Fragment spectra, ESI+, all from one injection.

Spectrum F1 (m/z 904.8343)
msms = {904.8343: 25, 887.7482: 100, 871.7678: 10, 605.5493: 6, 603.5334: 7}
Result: Composition C57H110NO6+; not identified further. Much of the strong signal is not assigned to this ion. Retention 650 s.

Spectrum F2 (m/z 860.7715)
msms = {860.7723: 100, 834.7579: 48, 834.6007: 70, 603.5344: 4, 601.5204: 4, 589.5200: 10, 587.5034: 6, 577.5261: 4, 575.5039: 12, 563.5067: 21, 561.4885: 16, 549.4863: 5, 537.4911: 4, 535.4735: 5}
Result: Composition C54H102NO6+; not identified further. This scan alone may not settle the call. Retention 617 s.
Peaks: 860.7723 C54H102NO6+ (precursor); 834.7579 C52H100NO6+ (C2H2 lost); 603.5344 C39H71O4+; 601.5204 C39H69O4+; 589.5200 C38H69O4+; 587.5034 C38H67O4+; 575.5039 C37H67O4+; 563.5067 C36H67O4+; 561.4885 C36H65O4+; 549.4863 C35H65O4+; 537.4911 C34H65O4+; 535.4735 C34H63O4+

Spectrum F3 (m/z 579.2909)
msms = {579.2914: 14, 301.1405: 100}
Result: Ion formula probably C32H44NaO8+. This scan alone may not settle the call. Retention 568 s.
Peaks: 579.2914 C32H44NaO8+ (precursor); 301.1405 C16H22NaO4+

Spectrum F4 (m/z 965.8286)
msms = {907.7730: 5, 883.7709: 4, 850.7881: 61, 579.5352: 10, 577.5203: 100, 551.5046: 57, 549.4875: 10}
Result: Ion formula probably C61H109N2O6+. This ion alone may not settle the call. Retention 633 s.
Peaks: 907.7730 C59H103O6+ (C2H6N2 lost); 883.7709 C57H103O6+ (C4H6N2 lost); 850.7881 C53H104NO6+ (C8H5N lost); 579.5352 C37H71O4+; 577.5203 C37H69O4+; 551.5046 C35H67O4+; 549.4875 C35H65O4+

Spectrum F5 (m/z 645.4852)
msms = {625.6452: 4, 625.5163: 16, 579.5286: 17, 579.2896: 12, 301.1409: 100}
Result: Ranked ion formulas (unconfirmed): C38H65N2O6+ (score 0.10, explains 36%). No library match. Retention 569 s.

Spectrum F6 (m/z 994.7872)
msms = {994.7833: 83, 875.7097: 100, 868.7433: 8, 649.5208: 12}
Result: Ion formula probably C65H104NO6+. Retention 602 s.
Peaks: 994.7833 C65H104NO6+ (precursor); 868.7433 C55H98NO6+ (C10H6 lost); 649.5208 C43H69O4+

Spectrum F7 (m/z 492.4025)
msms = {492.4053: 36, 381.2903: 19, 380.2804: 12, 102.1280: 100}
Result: Ion formula probably C30H54NO4+. Retention 576 s.
Peaks: 492.4053 C30H54NO4+ (precursor); 380.2804 C22H38NO4+ (C8H16 lost); 102.1280 C6H16N+
Structure candidates for C30H53NO4 [M+H]+, most likely first: 0.12 CCCCCCNC(=O)CCC(C)C1CCC2C3C(O)CC4CC(O)CCC4(C)C3CC(O)C12C; 0.05 CCCCCCNC(=O)CCC(C)C1CCC2C3C(O)C(O)C4CC(O)CCC4(C)C3CCC12C (in silico); 0.83 not listed

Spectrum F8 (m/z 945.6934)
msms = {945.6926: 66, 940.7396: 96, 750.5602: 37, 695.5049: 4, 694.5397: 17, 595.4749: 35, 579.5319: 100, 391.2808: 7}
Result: Ion formula probably C61H94NaO6+. Retention 581 s.
Peaks: 945.6926 C61H94NaO6+ (precursor); 595.4749 C39H63O4+; 579.5319 C35H72NaO4+; 391.2808 C22H40NaO4+

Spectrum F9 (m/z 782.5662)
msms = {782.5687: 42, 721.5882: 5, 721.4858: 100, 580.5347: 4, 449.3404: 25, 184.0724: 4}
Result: Ion formula probably C44H81NO8P+. This scan alone may not settle the call. Much of the strong signal is not assigned to this ion. Retention 578 s.

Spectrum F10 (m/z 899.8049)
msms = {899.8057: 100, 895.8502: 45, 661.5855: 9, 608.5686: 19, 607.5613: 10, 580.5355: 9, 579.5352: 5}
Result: Ion formula probably C56H108NaO6+. Retention 666 s.

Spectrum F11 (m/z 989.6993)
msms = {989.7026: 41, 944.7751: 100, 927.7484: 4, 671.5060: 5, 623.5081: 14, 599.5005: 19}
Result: Ion formula probably C63H98KO6+. This ion alone may not settle the call. Much of the strong signal is not assigned to this ion. Retention 599 s.

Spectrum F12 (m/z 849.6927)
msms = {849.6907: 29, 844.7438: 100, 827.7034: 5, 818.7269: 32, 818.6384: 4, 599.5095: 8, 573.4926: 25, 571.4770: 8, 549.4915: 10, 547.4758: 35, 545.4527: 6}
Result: Ion formula probably C53H94NaO6+. This ion alone may not settle the call. Much of the strong signal is not assigned to this ion. Retention 596 s.

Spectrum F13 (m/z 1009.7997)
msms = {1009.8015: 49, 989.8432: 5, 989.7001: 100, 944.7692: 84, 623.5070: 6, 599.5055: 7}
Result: Ion formula probably C65H105N2O6+. This ion alone may not settle the call. Retention 600 s.

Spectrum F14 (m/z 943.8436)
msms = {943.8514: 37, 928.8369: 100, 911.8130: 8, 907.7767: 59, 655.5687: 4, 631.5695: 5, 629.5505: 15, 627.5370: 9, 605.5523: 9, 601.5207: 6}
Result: Ion formula probably C59H111N2O6+. This ion alone may not settle the call. Retention 638 s.

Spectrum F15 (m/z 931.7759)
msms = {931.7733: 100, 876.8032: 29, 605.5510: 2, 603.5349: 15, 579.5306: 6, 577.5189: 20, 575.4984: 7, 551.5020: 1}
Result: Ion formula probably C59H104NaO6+. This ion alone may not settle the call. Retention 635 s.
Peaks: 931.7733 C59H104NaO6+ (precursor); 579.5306 C35H72NaO4+; 575.4984 C35H68NaO4+

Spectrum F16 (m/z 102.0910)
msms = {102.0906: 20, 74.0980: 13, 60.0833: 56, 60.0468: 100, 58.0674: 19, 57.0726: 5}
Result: Ion formula probably C5H12NO+. Retention 670 s.

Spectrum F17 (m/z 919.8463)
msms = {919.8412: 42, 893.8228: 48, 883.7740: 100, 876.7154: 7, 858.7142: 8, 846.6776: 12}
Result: Composition C57H111N2O6+; not identified further. This ion alone may not settle the call. Much of the strong signal is not assigned to this ion. Retention 648 s.

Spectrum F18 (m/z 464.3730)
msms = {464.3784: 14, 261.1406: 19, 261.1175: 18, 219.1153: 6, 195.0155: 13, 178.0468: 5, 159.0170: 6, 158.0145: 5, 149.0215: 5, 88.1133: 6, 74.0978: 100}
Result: Ion formula probably C28H50NO4+. This scan alone may not settle the call. Retention 595 s.

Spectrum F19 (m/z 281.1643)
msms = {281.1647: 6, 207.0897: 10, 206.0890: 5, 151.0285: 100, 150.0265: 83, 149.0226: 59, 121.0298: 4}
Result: Ion formula probably C16H23O4+. The selected precursor is its M+2 isotope peak. Retention 577 s.

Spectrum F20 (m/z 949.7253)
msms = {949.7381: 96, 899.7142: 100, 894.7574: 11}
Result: Ion formula probably C61H98NaO6+. Retention 605 s.

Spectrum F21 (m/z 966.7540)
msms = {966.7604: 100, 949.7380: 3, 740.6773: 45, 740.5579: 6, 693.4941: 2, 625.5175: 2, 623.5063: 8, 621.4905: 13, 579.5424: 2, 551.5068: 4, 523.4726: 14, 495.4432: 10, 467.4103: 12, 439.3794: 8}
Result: Ion formula probably C63H100NO6+. Retention 586 s.
Peaks: 966.7604 C63H100NO6+ (precursor); 740.6773 C45H90NO6+; 740.5579 C49H74NO4+; 625.5175 C41H69O4+; 467.4103 C29H55O4+; 439.3794 C27H51O4+

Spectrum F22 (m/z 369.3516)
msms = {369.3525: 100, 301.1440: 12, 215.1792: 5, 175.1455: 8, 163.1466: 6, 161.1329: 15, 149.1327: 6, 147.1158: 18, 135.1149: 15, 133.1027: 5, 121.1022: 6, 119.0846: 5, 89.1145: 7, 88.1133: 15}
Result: Composition C27H45+; not identified further. Possibly formed in the source. Retention 644 s.

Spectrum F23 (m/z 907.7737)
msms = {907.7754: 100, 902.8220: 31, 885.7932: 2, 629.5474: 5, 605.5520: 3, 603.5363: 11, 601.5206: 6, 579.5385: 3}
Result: Ion formula probably C57H104NaO6+. Retention 637 s.

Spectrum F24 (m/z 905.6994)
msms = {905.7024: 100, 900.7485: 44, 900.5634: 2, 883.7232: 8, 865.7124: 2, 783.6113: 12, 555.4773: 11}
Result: Composition C59H94NaO5+; not identified further. This ion alone may not settle the call. Retention 573 s.

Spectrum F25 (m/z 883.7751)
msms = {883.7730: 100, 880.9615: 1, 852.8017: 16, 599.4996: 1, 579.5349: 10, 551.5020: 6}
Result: Composition C55H104NaO6+; not identified further. This ion alone may not settle the call. Retention 647 s.

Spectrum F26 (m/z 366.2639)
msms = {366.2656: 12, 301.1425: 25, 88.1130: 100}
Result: Ion formula probably C21H36NO4+. Retention 581 s.
Peaks: 366.2656 C21H36NO4+ (precursor); 88.1130 C5H14N+
Structure candidates for C21H32O4 [M+NH4]+, most likely first: 0.26 CC(=O)C1(O)CCC2C3CCC4CC(O)CCC4(C)C3C(=O)CC21C; 0.74 not listed

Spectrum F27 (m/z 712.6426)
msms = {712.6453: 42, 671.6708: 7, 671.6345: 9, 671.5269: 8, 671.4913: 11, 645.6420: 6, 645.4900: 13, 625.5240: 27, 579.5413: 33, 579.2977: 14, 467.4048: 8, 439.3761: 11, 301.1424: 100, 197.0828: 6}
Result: Ion formula probably C43H86NO6+. This scan alone may not settle the call. Retention 569 s.

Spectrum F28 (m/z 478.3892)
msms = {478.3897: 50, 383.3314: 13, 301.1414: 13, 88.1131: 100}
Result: Ion formula probably C29H52NO4+. Likely class: Steroids and steroid derivatives. This scan alone may not settle the call. Retention 583 s.
Peaks: 478.3897 C29H52NO4+ (precursor); 383.3314 C27H43O+ (C2H9NO3 lost); 88.1131 C5H14N+

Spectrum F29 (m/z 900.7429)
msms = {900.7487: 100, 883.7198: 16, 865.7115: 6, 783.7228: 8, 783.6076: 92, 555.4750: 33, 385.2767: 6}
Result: Composition C59H98NO5+; not identified further. This scan alone may not settle the call. Retention 573 s.

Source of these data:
Source: Mus musculus
This injection: time: 1 year old; genotype: wild type; material: retinal tissue
Title: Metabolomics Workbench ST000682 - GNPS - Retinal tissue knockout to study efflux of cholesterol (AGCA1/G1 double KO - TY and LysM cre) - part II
